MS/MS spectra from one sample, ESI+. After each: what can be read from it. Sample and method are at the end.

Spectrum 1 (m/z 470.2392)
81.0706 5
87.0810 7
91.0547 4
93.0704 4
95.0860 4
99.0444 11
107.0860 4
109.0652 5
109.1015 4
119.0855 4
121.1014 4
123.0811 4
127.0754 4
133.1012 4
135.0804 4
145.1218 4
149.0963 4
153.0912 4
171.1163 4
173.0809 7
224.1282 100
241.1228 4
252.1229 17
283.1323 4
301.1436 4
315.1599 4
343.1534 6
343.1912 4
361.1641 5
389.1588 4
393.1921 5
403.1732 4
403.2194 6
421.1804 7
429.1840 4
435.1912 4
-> Small ions: 109.0652 C7H9O+, 99.0444 C5H7O2+, 87.0810 C5H11O+. Retention time: 10.0 min.

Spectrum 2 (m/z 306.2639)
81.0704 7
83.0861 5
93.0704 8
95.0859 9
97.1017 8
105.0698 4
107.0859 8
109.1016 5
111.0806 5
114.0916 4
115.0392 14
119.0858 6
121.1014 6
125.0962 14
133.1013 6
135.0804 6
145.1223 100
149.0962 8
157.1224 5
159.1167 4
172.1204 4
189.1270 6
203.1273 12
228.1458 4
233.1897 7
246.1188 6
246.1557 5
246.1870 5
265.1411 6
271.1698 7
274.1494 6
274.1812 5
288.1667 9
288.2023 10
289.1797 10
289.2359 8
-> Best ion formula, uncertain: C16H36NO4+. Retention time: 10.0 min.
Peaks: 81.0704 C6H9+ | 83.0861 C6H11+ | 93.0704 C7H9+ | 95.0859 C7H11+ | 97.1017 C7H13+ | 105.0698 C8H9+ | 107.0859 C8H11+ (C8H25NO4 lost) | 109.1016 C8H13+ (C8H23NO4 lost) | 111.0806 C7H11O+ (C9H25NO3 lost) | 115.0392 C5H7O3+ (C11H29NO lost) | 119.0858 C9H11+ (C7H25NO4 lost) | 121.1014 C9H13+ (C7H23NO4 lost) | 125.0962 C8H13O+ (C8H23NO3 lost) | 133.1013 C10H13+ (C6H23NO4 lost) | 135.0804 C9H11O+ (C7H25NO3 lost) | 145.1223 C8H17O2+ (C8H19NO2 lost) | 149.0962 C10H13O+ (C6H23NO3 lost) | 157.1224 C9H17O2+ (C7H19NO2 lost) | 159.1167 C12H15+ (C4H21NO4 lost)

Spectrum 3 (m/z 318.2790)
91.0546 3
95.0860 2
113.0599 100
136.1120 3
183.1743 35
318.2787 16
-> Best ion formula, uncertain: C21H36NO+. Some main peaks are unassigned, so the spectrum may be mixed. Retention time: 10.0 min.

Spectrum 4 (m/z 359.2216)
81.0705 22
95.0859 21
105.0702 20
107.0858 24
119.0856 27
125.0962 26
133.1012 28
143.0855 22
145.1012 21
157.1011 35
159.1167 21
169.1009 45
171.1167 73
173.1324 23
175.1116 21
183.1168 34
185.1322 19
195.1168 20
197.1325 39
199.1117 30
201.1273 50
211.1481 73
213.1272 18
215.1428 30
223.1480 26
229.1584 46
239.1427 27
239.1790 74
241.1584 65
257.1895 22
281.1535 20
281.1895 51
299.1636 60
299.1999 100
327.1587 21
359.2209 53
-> Ion formula C22H31O4+; adduct and structure open. Retention time: 10.0 min.
Peaks: 81.0705 C6H9+ | 95.0859 C7H11+ | 105.0702 C8H9+ | 107.0858 C8H11+ | 119.0856 C9H11+ | 125.0962 C8H13O+ | 133.1012 C10H13+ | 143.0855 C11H11+ | 145.1012 C11H13+ | 157.1011 C12H13+ | 159.1167 C12H15+ | 169.1009 C13H13+ (C9H18O4 lost) | 171.1167 C13H15+ (C9H16O4 lost) | 173.1324 C13H17+ (C9H14O4 lost) | 175.1116 C12H15O+ (C10H16O3 lost) | 183.1168 C14H15+ (C8H16O4 lost) | 185.1322 C14H17+ (C8H14O4 lost) | 195.1168 C15H15+ (C7H16O4 lost) | 197.1325 C15H17+ (C7H14O4 lost) | 199.1117 C14H15O+ (C8H16O3 lost) | 201.1273 C14H17O+ (C8H14O3 lost) | 211.1481 C16H19+ (C6H12O4 lost) | 213.1272 C15H17O+ (C7H14O3 lost) | 215.1428 C15H19O+ (C7H12O3 lost) | 223.1480 C17H19+ (C5H12O4 lost) | 229.1584 C16H21O+ (C6H10O3 lost) | 239.1427 C17H19O+ (C5H12O3 lost) | 239.1790 C18H23+ (C4H8O4 lost) | 241.1584 C17H21O+ (C5H10O3 lost) | 281.1535 C19H21O2+ (C3H10O2 lost) | 359.2209 C22H31O4+ (precursor)

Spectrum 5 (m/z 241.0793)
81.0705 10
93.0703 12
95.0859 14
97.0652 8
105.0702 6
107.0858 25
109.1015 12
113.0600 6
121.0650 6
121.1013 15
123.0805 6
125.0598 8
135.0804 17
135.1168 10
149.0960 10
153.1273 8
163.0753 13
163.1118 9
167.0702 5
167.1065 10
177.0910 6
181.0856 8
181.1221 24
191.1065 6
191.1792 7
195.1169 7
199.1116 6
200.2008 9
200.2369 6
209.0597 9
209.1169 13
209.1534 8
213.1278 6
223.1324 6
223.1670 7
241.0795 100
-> Small ions: 113.0600 C6H9O2+. Retention time: 10.0 min.

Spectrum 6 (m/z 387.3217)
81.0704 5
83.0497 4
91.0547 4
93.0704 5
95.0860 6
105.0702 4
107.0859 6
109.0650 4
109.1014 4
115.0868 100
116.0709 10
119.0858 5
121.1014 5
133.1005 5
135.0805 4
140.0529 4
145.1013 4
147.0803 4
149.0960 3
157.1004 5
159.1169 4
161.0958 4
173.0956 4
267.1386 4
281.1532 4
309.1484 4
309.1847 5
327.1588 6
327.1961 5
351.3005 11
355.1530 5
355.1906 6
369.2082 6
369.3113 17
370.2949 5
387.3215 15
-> Tentatively 3-hydroxyhexadecanoyl ornithine, CCCCCCCCCCCCCC(O)CC(=O)NC(CCCN)C(=O)O or a related isomer (C21H42N2O4, [M+H]+). Class: Carboxylic acids and derivatives. Retention time: 10.1 min.
Peaks: 81.0704 C6H9+ | 93.0704 C7H9+ | 95.0860 C7H11+ | 105.0702 C8H9+ | 107.0859 C8H11+ | 109.1014 C8H13+ | 115.0868 C5H11N2O+ | 116.0709 C5H10NO2+ | 119.0858 C9H11+ | 121.1014 C9H13+ | 133.1005 C10H13+ | 147.0803 C10H11O+ | 351.3005 C21H39N2O2+ (2 H2O lost) | 369.3113 C21H41N2O3+ (H2O lost) | 387.3215 C21H43N2O4+ (precursor)

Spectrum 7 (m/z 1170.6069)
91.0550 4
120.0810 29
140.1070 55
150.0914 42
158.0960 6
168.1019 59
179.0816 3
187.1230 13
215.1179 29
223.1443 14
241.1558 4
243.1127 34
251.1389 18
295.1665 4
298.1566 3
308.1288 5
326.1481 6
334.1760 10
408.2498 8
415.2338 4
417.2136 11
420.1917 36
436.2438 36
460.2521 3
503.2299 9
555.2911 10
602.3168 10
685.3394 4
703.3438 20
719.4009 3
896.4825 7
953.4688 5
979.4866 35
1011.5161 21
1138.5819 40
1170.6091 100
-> Neutral losses: CH4O to 1138.5819. Small ions: 150.0914 C9H12NO+, 140.1070 C8H14NO+, 120.0810 C8H10N+. Possible markers: 120.0810 (phenylalanine immonium). Retention time: 10.1 min.

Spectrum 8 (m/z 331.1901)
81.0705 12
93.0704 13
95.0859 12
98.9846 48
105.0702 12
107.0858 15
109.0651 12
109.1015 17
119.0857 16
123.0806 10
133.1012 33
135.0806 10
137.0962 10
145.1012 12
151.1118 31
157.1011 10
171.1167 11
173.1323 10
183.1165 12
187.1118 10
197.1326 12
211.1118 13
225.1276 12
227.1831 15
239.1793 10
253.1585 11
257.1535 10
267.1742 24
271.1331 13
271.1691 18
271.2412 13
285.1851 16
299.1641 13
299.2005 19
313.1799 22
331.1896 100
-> Ion formula C20H27O4+; adduct and structure open. Retention time: 10.1 min.
Peaks: 81.0705 C6H9+ | 93.0704 C7H9+ | 95.0859 C7H11+ | 105.0702 C8H9+ | 107.0858 C8H11+ | 109.0651 C7H9O+ | 109.1015 C8H13+ | 119.0857 C9H11+ | 123.0806 C8H11O+ | 133.1012 C10H13+ (C10H14O4 lost) | 135.0806 C9H11O+ (C11H16O3 lost) | 137.0962 C9H13O+ (C11H14O3 lost) | 145.1012 C11H13+ (C9H14O4 lost) | 151.1118 C10H15O+ (C10H12O3 lost) | 157.1011 C12H13+ (C8H14O4 lost) | 171.1167 C13H15+ (C7H12O4 lost) | 173.1323 C13H17+ (C7H10O4 lost) | 183.1165 C14H15+ (C6H12O4 lost) | 187.1118 C13H15O+ (C7H12O3 lost) | 197.1326 C15H17+ (C5H10O4 lost) | 211.1118 C15H15O+ (C5H12O3 lost) | 225.1276 C16H17O+ (C4H10O3 lost) | 239.1793 C18H23+ (C2H4O4 lost) | 253.1585 C18H21O+ (C2H6O3 lost) | 257.1535 C17H21O2+ (C3H6O2 lost) | 267.1742 C19H23O+ (CH2O2 + H2O lost) | 271.1331 C17H19O3+ (C3H8O lost) | 271.1691 C18H23O2+ (C2H4O2 lost) | 285.1851 C19H25O2+ (CH2O2 lost) | 299.1641 C19H23O3+ (CH4O lost) | 313.1799 C20H25O3+ (H2O lost) | 331.1896 C20H27O4+ (precursor)

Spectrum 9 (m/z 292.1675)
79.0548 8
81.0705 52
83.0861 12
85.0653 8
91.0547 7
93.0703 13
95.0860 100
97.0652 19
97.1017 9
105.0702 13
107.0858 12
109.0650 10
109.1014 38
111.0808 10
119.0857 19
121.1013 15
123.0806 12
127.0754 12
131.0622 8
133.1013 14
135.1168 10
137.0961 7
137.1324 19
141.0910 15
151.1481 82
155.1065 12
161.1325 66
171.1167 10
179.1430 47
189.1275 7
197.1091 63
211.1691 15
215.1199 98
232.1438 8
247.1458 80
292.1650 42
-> Neutral losses: CH3NO to 247.1458, C2H8NO4P to 151.1481. Small ions: 171.1167 C13H15+, 161.1325 C12H17+, 151.1481 C11H19+, 141.0910 C8H13O2+, 137.1324 C10H17+, 137.0961 C9H13O+, 135.1168 C10H15+, 133.1013 C10H13+, 127.0754 C7H11O2+, 123.0806 C8H11O+, 121.1013 C9H13+, 119.0857 C9H11+, 111.0808 C7H11O+, 109.1014 C8H13+, 109.0650 C7H9O+, 107.0858 C8H11+, 105.0702 C8H9+, 97.1017 C7H13+, 97.0652 C6H9O+, 95.0860 C7H11+, 93.0703 C7H9+, 91.0547 C7H7+, 85.0653 C5H9O+, 83.0861 C6H11+, 81.0705 C6H9+, 79.0548 C6H7+. Retention time: 10.1 min.

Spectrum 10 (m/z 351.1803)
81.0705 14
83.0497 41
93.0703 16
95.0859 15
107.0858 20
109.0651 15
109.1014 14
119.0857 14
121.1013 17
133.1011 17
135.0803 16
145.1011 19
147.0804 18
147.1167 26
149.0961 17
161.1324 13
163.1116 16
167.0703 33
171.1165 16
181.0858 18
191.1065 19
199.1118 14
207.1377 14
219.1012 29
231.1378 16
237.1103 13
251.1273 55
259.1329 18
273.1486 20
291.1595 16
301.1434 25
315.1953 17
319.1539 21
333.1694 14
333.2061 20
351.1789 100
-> Neutral losses: H2O to 333.1694, CH4O to 319.1539, C2H4O2 to 291.1595, C6H12O6 to 171.1165. Small ions: 163.1116 C11H15O+, 161.1324 C12H17+, 149.0961 C10H13O+, 147.1167 C11H15+, 147.0804 C10H11O+, 145.1011 C11H13+, 135.0803 C9H11O+, 133.1011 C10H13+, 121.1013 C9H13+, 119.0857 C9H11+, 109.1014 C8H13+, 109.0651 C7H9O+, 107.0858 C8H11+, 95.0859 C7H11+, 93.0703 C7H9+, 83.0497 C5H7O+, 81.0705 C6H9+. Retention time: 10.1 min.

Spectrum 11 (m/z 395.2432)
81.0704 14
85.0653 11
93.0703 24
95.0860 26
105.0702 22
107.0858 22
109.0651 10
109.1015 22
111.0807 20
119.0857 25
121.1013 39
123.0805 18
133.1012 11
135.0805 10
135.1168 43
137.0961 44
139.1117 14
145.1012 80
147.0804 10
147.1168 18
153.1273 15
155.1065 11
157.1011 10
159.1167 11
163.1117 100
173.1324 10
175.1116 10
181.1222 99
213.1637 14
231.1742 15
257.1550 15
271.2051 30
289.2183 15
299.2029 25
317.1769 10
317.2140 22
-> Likely formula C22H34O6 ([M+H]+, ion C22H35O6+). Retention time: 10.1 min.
Peaks: 81.0704 C6H9+ | 85.0653 C5H9O+ | 93.0703 C7H9+ | 95.0860 C7H11+ | 105.0702 C8H9+ | 107.0858 C8H11+ | 109.0651 C7H9O+ | 109.1015 C8H13+ | 111.0807 C7H11O+ | 119.0857 C9H11+ | 121.1013 C9H13+ | 123.0805 C8H11O+ | 133.1012 C10H13+ | 135.0805 C9H11O+ | 135.1168 C10H15+ | 137.0961 C9H13O+ | 139.1117 C9H15O+ | 145.1012 C11H13+ | 147.0804 C10H11O+ | 147.1168 C11H15+ | 153.1273 C10H17O+ | 155.1065 C9H15O2+ | 157.1011 C12H13+ | 159.1167 C12H15+ | 163.1117 C11H15O+ | 173.1324 C13H17+ | 175.1116 C12H15O+ | 181.1222 C11H17O2+ | 213.1637 C16H21+ (C6H14O6 lost) | 231.1742 C16H23O+ (C6H12O5 lost)

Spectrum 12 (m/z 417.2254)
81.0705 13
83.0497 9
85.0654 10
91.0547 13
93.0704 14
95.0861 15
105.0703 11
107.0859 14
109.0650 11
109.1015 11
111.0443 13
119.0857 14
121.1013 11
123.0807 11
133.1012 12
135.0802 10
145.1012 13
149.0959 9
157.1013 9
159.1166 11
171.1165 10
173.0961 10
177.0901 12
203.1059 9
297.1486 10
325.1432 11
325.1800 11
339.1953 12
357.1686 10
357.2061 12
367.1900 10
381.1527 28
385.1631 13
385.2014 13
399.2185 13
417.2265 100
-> Likely formula C22H34O6 ([M+Na]+, ion C22H34NaO6+). This ion alone may not settle the call. Retention time: 10.2 min.
Peaks: 81.0705 C6H9+ | 83.0497 C5H7O+ | 85.0654 C5H9O+ | 91.0547 C7H7+ | 93.0704 C7H9+ | 95.0861 C7H11+ | 105.0703 C8H9+ | 107.0859 C8H11+ | 109.0650 C7H9O+ | 109.1015 C8H13+ | 111.0443 C6H7O2+ | 119.0857 C9H11+ | 121.1013 C9H13+ | 123.0807 C8H11O+ | 133.1012 C10H13+ | 135.0802 C9H11O+ | 145.1012 C11H13+ | 149.0959 C10H13O+ | 157.1013 C12H13+ | 159.1166 C12H15+ | 171.1165 C13H15+ | 173.0961 C12H13O+ | 297.1486 C19H21O3+ (C3H13NaO3 lost) | 325.1800 C21H25O3+ (CH9NaO3 lost) | 339.1953 C22H27O3+ (H7NaO3 lost) | 357.1686 C19H26NaO5+ (C3H8O lost) | 357.2061 C22H29O4+ (H5NaO2 lost) | 417.2265 C22H34NaO6+ (precursor)

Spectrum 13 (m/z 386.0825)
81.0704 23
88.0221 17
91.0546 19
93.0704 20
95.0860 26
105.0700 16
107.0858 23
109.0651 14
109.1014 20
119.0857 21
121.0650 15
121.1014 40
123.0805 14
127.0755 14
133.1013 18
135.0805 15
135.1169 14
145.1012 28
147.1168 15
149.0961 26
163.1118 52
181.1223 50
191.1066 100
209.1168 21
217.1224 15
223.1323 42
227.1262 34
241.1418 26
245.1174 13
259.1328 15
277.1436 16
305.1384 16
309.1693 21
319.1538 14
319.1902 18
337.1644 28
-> Small ions: 163.1118 C11H15O+, 149.0961 C10H13O+, 147.1168 C11H15+, 145.1012 C11H13+, 135.1169 C10H15+, 135.0805 C9H11O+, 133.1013 C10H13+, 127.0755 C7H11O2+, 123.0805 C8H11O+, 121.1014 C9H13+, 121.0650 C8H9O+, 119.0857 C9H11+, 109.1014 C8H13+, 109.0651 C7H9O+, 107.0858 C8H11+, 105.0700 C8H9+, 95.0860 C7H11+, 93.0704 C7H9+, 91.0546 C7H7+, 81.0704 C6H9+. Possible markers: 91.0546 (benzyl or tropylium). Retention time: 10.2 min.

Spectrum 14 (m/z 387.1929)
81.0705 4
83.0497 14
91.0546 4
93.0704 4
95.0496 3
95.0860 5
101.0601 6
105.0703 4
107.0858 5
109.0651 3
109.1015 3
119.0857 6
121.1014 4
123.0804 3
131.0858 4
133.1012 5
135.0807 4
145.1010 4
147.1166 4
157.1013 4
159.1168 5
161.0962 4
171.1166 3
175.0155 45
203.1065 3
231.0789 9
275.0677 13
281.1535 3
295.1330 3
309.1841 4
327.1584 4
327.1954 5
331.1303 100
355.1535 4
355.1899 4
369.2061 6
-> Candidate ion formulas, none certain: C19H32O6P+, score 0.44. Neutral losses: C4H8 to 331.1303. Small ions: 119.0857 C9H11+, 107.0858 C8H11+, 101.0601 C5H9O2+, 95.0860 C7H11+, 83.0497 C5H7O+. Retention time: 10.2 min.

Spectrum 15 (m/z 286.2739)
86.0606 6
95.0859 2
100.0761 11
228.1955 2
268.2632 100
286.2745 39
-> Likely formula C17H35NO2 ([M+H]+, ion C17H36NO2+). Retention time: 10.2 min.
Peaks: 86.0606 C4H8NO+ | 100.0761 C5H10NO+ (C12H26O lost) | 268.2632 C17H34NO+ (H2O lost) | 286.2745 C17H36NO2+ (precursor)

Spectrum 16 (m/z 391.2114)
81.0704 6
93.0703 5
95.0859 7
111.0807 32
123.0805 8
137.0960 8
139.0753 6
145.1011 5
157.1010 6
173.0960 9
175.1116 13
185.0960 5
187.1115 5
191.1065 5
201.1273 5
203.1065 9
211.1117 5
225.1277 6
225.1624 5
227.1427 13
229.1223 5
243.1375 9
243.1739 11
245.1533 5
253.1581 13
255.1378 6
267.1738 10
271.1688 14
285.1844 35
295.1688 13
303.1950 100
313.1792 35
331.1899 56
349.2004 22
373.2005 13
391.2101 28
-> Likely formula C22H30O6 ([M+H]+, ion C22H31O6+). Retention time: 10.2 min.

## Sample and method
Source given for the study: Microbiota
Instrument: Q Exactive
Material: coral reef dissolved organic matter
Method: Q Exactive
Project: 190325 TX CU18 MCSMAC MeOH H20 FA
